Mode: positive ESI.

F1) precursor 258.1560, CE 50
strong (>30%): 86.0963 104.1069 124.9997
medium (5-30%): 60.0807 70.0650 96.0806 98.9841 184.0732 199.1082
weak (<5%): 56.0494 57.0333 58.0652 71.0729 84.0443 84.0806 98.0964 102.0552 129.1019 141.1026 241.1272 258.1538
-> Tentative composition C10H20N5O3+. A better scan would help confirm this. (p = 0.82) The spectrum may be mixed. Elutes at 603 s.

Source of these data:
Acquired on: Thermo Orbitrap Exploris 240
Run type: pooled QC
Run details: material: Bacterial cells
Title: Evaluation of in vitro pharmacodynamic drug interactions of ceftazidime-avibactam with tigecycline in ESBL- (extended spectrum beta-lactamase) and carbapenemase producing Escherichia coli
